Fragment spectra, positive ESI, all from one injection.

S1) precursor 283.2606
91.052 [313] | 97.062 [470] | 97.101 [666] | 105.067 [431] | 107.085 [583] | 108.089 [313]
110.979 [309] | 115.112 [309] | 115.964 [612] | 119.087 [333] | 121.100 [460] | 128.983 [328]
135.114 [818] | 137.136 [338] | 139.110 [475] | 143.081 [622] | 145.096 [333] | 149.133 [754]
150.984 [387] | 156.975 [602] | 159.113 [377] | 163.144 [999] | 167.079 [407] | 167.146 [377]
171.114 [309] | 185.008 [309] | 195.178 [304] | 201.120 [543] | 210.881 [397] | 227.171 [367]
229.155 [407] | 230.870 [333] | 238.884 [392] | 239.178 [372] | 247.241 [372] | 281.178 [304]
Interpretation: Tentative composition C18H35O2+. This scan alone may not settle the call. Much of the strong signal is not assigned to this ion. RT 162 s.

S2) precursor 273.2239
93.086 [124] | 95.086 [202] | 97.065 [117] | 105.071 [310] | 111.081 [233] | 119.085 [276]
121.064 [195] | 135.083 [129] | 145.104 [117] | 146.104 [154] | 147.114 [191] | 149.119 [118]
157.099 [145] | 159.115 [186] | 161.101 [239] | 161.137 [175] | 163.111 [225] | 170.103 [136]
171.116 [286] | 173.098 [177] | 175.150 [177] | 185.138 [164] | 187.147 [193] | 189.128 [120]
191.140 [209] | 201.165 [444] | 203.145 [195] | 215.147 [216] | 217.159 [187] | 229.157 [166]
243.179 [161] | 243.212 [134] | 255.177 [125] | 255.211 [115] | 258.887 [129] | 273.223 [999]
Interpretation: Precursor loses CH2O to 243.212. Fragments with one fitting formula: 111.081 C7H11O+, 105.071 C8H9+, 97.065 C6H9O+, 95.086 C7H11+. No confident formula. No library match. RT 165 s.

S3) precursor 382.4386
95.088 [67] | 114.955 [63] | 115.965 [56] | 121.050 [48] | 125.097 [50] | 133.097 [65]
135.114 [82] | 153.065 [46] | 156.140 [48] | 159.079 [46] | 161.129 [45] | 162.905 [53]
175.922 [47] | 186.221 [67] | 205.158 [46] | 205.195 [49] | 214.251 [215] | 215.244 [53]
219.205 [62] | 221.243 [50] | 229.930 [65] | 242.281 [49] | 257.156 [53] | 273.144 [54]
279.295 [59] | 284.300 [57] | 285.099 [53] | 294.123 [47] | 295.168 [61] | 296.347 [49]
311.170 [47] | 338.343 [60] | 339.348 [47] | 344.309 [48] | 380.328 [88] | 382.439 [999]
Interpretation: Tentative composition C26H56N+. RT 176 s.

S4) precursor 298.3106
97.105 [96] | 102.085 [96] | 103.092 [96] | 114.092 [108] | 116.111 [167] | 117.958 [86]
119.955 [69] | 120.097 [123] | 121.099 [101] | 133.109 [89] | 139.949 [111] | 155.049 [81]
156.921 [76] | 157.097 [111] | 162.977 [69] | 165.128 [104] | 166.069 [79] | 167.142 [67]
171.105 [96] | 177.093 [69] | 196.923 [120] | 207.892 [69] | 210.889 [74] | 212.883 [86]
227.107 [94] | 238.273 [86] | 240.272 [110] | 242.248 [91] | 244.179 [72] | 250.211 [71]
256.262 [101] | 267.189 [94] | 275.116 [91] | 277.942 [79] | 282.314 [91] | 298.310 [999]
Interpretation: Tentative composition C19H40NO+. RT 179 s.

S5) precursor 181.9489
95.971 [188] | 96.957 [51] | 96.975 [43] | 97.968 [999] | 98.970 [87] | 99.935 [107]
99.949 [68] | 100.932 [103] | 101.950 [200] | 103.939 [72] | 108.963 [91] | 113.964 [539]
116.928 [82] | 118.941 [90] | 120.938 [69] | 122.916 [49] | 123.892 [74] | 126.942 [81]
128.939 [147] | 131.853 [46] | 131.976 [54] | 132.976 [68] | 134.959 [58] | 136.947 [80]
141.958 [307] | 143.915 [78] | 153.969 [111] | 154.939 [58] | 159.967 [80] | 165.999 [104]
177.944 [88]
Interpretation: Likely inorganic or metal-containing ion. Estimated probability 0.80. RT 273 s.

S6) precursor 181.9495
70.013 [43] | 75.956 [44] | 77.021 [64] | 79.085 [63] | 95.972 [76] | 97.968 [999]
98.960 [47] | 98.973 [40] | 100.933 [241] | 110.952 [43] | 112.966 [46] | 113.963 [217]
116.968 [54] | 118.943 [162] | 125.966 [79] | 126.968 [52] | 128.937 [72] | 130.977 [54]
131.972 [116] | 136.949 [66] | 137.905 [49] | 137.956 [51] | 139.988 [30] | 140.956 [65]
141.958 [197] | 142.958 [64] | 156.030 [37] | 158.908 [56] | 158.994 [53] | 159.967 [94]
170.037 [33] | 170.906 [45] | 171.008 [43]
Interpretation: Likely inorganic or metal-containing ion. Estimated probability 0.80. RT 295 s.

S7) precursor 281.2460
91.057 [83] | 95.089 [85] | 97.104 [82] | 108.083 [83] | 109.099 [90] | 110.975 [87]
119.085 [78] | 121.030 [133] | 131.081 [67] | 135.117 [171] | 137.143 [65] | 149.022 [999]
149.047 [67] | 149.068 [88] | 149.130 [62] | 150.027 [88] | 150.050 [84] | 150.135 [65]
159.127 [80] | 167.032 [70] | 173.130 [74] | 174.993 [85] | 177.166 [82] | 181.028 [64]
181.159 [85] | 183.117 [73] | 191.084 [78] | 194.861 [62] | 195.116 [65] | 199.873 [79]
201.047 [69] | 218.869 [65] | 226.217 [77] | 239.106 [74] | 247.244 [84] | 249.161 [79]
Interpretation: Tentative composition C18H33O2+. Much of the strong signal is not assigned to this ion. RT 395 s.

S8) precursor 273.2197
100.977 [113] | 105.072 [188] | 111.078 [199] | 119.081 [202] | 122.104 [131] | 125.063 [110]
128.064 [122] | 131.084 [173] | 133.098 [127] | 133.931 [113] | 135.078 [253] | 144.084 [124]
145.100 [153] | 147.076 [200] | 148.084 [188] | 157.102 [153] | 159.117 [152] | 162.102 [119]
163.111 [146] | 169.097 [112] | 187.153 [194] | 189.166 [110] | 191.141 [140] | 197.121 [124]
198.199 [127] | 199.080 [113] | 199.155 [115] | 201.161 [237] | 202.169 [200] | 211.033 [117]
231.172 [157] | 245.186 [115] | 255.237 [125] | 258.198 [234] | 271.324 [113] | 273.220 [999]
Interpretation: Tentative composition C19H29O+. Much of the strong signal is not assigned to this ion. RT 404 s.

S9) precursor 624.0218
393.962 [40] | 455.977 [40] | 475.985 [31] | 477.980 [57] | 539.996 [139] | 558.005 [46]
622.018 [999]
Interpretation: Likely inorganic or metal-containing ion. This scan alone may not settle the call. Estimated probability 0.78. RT 418 s.

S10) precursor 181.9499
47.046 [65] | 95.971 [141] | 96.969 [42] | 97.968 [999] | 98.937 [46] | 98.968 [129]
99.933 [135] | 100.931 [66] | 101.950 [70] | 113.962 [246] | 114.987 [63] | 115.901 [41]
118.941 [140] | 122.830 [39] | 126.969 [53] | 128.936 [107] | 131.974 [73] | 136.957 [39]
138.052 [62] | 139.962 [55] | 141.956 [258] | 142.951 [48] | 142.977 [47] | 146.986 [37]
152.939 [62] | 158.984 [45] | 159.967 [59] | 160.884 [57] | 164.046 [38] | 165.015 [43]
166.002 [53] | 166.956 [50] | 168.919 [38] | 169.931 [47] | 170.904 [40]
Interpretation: Likely inorganic or metal-containing ion. Estimated probability 0.80. RT 531 s.

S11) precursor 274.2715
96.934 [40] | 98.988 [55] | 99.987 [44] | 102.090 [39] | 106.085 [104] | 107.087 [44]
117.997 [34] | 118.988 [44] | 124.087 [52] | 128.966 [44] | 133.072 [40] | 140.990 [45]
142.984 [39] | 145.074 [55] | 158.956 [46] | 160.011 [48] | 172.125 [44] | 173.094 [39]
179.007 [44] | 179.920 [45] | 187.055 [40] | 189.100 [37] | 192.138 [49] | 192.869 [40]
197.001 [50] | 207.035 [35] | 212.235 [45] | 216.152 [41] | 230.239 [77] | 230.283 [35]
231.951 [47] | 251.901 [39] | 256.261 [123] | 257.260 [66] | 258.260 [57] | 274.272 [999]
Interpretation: Tentative composition C16H36NO2+. This scan alone may not settle the call. RT 600 s.

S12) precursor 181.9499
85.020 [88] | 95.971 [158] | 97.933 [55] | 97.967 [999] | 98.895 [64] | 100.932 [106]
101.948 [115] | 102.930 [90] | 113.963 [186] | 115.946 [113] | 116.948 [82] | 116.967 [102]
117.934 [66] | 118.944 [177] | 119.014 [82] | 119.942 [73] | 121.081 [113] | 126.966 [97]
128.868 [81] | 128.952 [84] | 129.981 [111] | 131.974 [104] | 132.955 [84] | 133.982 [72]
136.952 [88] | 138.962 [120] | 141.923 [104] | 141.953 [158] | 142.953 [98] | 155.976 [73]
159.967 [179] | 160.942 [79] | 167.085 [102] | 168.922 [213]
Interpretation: Likely inorganic or metal-containing ion. This scan alone may not settle the call. Estimated probability 0.77. RT 751 s.

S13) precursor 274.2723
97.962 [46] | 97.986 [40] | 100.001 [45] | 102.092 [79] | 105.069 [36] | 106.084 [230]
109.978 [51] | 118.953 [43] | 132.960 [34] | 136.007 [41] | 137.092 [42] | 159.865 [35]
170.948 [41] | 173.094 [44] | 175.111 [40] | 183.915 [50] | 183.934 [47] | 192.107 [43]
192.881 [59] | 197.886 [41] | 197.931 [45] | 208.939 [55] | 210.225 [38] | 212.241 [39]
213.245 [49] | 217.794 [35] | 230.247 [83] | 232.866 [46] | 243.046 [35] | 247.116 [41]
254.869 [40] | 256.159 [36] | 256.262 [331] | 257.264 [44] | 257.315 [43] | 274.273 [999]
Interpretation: Tentative composition C16H36NO2+. RT 840 s.

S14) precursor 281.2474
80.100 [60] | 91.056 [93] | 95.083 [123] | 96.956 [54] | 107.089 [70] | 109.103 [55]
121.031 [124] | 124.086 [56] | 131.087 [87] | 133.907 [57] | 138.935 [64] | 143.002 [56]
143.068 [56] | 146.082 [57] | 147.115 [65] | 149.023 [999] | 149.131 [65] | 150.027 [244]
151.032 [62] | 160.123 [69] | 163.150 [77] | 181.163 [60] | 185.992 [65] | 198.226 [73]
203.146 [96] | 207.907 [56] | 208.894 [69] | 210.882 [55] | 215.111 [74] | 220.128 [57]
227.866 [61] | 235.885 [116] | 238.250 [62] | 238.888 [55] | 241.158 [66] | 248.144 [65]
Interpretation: Tentative composition C18H33O2+. Much of the strong signal is not assigned to this ion. RT 874 s.

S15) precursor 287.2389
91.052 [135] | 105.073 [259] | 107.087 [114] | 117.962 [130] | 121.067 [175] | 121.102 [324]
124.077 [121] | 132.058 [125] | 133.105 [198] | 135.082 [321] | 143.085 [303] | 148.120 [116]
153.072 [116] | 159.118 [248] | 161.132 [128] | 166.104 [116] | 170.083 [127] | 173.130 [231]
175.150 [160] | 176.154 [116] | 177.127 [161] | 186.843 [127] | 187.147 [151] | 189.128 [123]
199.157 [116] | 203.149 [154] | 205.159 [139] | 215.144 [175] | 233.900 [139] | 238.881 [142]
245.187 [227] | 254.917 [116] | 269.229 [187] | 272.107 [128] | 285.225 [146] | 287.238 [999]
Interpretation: Composition C20H31O+; not identified further. This scan alone may not settle the call. RT 891 s.

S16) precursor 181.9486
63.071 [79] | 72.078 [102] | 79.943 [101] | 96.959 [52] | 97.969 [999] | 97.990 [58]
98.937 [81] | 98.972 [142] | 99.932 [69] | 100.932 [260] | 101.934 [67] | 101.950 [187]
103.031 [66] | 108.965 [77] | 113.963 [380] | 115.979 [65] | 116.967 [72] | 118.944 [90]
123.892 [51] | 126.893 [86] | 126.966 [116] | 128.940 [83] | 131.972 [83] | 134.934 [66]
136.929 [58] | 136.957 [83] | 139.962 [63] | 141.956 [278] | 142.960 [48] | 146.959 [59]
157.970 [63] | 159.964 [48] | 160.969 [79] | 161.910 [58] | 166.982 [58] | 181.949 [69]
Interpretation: Likely inorganic or metal-containing ion. This scan alone may not settle the call. Estimated probability 0.78. RT 1014 s.

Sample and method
MS platform: maXis
Method: organic extract, maXis
Run type: blank
Dataset: Human dataset
Tags: Human, Gastrointestinal tract
